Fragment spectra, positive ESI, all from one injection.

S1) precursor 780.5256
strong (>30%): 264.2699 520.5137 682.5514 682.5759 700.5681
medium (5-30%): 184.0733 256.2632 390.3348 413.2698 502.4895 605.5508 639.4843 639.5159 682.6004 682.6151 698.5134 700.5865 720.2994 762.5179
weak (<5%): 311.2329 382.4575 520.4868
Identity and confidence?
C40H78NO11S+; most likely C40H77NO11S as [M+H]+. No structure assigned. This scan alone may not settle the call. RT 304 s.
Annotated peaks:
  256.2632 C16H34NO+
  264.2699 C18H34N+
  390.3348 C25H44NO2+
  605.5508 C39H73O4+
  639.5159 C38H71O7+
  682.5514 C36H76NO10+ (loss of C4H2OS)
  700.5681 C40H78NO8+ (loss of SO3)
  762.5179 C40H76NO10S+ (loss of H2O)

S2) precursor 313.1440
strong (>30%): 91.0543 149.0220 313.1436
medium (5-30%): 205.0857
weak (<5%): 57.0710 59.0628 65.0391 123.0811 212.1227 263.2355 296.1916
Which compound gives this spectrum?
Likely Benzyl butyl phthalate, CCCCOC(=O)c1ccccc1C(=O)OCc1ccccc1 or a close isomer (C19H20O4, [M+H]+). Likely class: Benzene and substituted derivatives. RT 307 s.
Chance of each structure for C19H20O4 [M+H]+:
  Benzyl butyl phthalate, CCCCOC(=O)c1ccccc1C(=O)OCc1ccccc1 (0.72)
  none of these (0.28)
Annotated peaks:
  91.0543 C7H7+
  149.0220 C8H5O3+
  205.0857 C12H13O3+
  313.1436 C19H21O4+ (precursor)

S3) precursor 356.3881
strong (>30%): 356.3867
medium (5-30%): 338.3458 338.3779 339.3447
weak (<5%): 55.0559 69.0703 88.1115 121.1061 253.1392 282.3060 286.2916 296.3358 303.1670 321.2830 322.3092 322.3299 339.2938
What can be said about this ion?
Ion formula probably C23H50NO+. This scan alone may not settle the call. RT 290 s.

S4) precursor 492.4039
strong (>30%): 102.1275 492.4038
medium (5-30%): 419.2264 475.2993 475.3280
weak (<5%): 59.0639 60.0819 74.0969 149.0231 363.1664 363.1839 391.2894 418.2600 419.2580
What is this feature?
Ion formula probably C30H54NO4+. This scan alone may not settle the call. RT 296 s.

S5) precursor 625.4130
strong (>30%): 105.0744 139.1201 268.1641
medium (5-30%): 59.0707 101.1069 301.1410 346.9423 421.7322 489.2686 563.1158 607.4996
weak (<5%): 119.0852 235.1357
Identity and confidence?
Ion formula probably C37H58N2O4P+. This ion alone may not settle the call. RT 301 s.

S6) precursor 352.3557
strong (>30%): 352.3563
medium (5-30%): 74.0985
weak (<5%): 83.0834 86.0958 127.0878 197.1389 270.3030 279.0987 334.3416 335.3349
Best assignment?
Ion formula probably C23H46NO+. This scan alone may not settle the call. RT 302 s.

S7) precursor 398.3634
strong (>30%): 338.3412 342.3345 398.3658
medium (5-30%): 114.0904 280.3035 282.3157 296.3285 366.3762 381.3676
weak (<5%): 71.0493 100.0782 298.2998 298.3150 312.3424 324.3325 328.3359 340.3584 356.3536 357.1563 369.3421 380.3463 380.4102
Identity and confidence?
C24H48NO3+; most likely C24H47NO3 as [M+H]+. No structure assigned. RT 292 s.
Annotated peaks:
  114.0904 C6H12NO+
  282.3157 C19H40N+
  296.3285 C20H42N+
  338.3412 C22H44NO+ (loss of C2H4O2)
  340.3584 C22H46NO+ (loss of C2H2O2)
  342.3345 C21H44NO2+ (loss of C3H4O)
  356.3536 C22H46NO2+ (loss of C2H2O)
  398.3658 C24H48NO3+ (precursor)

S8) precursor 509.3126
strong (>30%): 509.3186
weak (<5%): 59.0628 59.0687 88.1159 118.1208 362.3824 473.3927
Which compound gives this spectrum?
Ion formula probably C30H47NaO3P+. This ion alone may not settle the call. RT 303 s.

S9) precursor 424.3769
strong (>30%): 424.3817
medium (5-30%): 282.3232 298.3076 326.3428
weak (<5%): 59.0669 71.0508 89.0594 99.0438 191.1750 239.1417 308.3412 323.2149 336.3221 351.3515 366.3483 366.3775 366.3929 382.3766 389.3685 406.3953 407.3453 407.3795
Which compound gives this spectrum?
Ion formula probably C26H50NO3+. This scan alone may not settle the call. RT 302 s.

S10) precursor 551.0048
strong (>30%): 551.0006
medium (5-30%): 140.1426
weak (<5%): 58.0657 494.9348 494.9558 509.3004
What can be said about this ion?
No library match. No formula scored well. Low-mass fragments fit 140.1426 C9H18N+, 58.0657 C3H8N+. RT 293 s.

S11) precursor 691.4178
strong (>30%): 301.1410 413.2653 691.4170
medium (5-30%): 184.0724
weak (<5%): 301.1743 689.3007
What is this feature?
Ion formula probably C40H60NaO8+. This scan alone may not settle the call. RT 293 s.

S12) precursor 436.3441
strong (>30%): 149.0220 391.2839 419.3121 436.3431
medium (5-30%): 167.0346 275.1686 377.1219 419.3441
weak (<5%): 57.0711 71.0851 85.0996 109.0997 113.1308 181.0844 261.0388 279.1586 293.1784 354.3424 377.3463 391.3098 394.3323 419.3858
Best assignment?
Likely Diisononyl phthalate, CC(C)CCCCCCOC(=O)c1ccccc1C(=O)OCCCCCCC(C)C or a close isomer (C26H42O4, [M+NH4]+). Likely class: Benzene and substituted derivatives. RT 293 s.
Chance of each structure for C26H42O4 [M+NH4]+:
  Diisononyl phthalate, CC(C)CCCCCCOC(=O)c1ccccc1C(=O)OCCCCCCC(C)C (0.75)
  Bis(3,5,5-trimethylhexyl) phthalate, CC(CCOC(=O)c1ccccc1C(=O)OCCC(C)CC(C)(C)C)CC(C)(C)C (0.06)
  Dinonyl phthalate, CCCCCCCCCOC(=O)c1ccccc1C(=O)OCCCCCCCCC (0.03)
  none of these (0.16)
Annotated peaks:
  57.0711 C4H9+
  71.0851 C5H11+
  149.0220 C8H5O3+
  167.0346 C8H7O4+
  181.0844 C10H13O3+
  279.1586 C16H23O4+
  391.2839 C24H39O4+ (loss of C2H7N)
  394.3323 C24H44NO3+ (loss of C2H2O)
  419.3121 C26H43O4+ (loss of NH3)
  436.3431 C26H46NO4+ (precursor)

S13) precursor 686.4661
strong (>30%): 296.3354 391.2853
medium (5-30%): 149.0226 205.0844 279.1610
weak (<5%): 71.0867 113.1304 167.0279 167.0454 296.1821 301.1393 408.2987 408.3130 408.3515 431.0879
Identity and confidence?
Ion formula probably C40H64NO8+. This ion alone may not settle the call. RT 303 s.
Annotated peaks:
  149.0226 C8H5O3+
  205.0844 C12H13O3+
  391.2853 C24H39O4+

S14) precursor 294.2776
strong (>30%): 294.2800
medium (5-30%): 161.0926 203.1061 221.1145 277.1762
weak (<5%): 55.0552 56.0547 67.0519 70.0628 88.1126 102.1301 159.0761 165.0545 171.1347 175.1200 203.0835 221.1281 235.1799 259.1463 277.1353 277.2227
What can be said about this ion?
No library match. No formula scored well. Low-mass fragments fit 88.1126 C5H14N+, 55.0552 C4H7+. RT 307 s.

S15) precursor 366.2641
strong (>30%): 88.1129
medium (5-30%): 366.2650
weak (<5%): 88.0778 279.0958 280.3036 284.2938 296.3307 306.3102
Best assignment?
Ion formula probably C21H36NO4+. RT 290 s.
Annotated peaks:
  88.1129 C5H14N+
  366.2650 C21H36NO4+ (precursor)

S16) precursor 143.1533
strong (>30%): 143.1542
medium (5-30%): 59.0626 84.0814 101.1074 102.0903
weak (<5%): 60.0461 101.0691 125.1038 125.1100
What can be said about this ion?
C8H19N2+; most likely C8H18N2 as [M+H]+. No structure assigned. Likely class: Organonitrogen compounds. RT 304 s.
Chance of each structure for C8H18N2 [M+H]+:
  N,N'-di(propan-2-yl)ethene-1,2-diamine, CC(C)NC=CNC(C)C (0.06)
  N,N'-di(propan-2-yl)ethanimidamide, CC(=NC(C)C)NC(C)C (0.06)
  none of these (0.88)
Annotated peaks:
  84.0814 C5H10N+ (loss of C3H9N)
  101.1074 C5H13N2+ (loss of C3H6)
  143.1542 C8H19N2+ (precursor)

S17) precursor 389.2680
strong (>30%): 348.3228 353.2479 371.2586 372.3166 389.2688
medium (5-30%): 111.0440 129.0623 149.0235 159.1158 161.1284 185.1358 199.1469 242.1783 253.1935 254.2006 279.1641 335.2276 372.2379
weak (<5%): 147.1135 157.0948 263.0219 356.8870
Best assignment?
Ion formula probably C24H37O4+. Likely class: Steroids and steroid derivatives. RT 292 s.
Chance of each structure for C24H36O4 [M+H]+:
  3,12-Diketocholanic acid, CC(CCC(=O)O)C1CCC2C3CCC4CC(=O)CCC4(C)C3CC(=O)C12C (0.11)
  3,7-Diketocholanic acid, CC(CCC(=O)O)C1CCC2C3C(=O)CC4CC(=O)CCC4(C)C3CCC12C (0.03)
  none of these (0.86)
Annotated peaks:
  111.0440 C6H7O2+
  149.0235 C8H5O3+
  159.1158 C12H15+
  199.1469 C15H19+
  253.1935 C19H25+
  353.2479 C24H33O2+ (loss of 2 H2O)
  371.2586 C24H35O3+ (loss of H2O)
  389.2688 C24H37O4+ (precursor)

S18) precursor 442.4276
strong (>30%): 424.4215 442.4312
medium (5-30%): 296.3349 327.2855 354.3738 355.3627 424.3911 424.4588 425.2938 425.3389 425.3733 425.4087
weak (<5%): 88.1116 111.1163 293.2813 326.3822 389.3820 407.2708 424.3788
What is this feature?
Ion formula probably C27H56NO3+. RT 295 s.

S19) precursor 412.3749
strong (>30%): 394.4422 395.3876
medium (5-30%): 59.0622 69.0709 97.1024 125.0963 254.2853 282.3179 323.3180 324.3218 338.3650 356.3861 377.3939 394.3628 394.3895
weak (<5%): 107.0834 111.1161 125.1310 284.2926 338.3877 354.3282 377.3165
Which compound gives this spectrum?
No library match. No formula scored well. Low-mass fragments fit 97.1024 C7H13+, 69.0709 C5H9+. RT 306 s.

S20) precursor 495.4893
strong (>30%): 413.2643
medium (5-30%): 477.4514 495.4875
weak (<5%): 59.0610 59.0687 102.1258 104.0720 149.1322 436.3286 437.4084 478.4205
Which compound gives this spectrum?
Ion formula probably C31H63N2O2+. This ion alone may not settle the call. RT 293 s.

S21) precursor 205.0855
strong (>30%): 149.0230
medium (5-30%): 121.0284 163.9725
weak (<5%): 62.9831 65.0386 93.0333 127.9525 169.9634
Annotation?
Likely Monobutyl phthalate, CCCCOC(=O)c1ccccc1C(=O)O or a close isomer (C12H14O4, [M+H-H2O]+). Likely class: Benzene and substituted derivatives. RT 301 s.
Chance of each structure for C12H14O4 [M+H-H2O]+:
  Monobutyl phthalate, CCCCOC(=O)c1ccccc1C(=O)O (0.40)
  none of these (0.60)
Annotated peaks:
  121.0284 C7H5O2+ (loss of C5H8O)
  149.0230 C8H5O3+ (loss of C4H8)

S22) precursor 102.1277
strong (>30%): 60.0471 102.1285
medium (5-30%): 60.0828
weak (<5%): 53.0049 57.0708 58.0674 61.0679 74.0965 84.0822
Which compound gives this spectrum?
Ion formula probably C6H16N+. RT 291 s.

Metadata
Species: Mus musculus
Study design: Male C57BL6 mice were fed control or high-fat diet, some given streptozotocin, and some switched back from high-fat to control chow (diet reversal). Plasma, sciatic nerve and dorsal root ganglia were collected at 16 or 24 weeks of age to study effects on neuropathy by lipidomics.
This injection: treatment: control diet; time: 24 weeks of age; strain: C57BL/6; material: dorsal root ganglia
Data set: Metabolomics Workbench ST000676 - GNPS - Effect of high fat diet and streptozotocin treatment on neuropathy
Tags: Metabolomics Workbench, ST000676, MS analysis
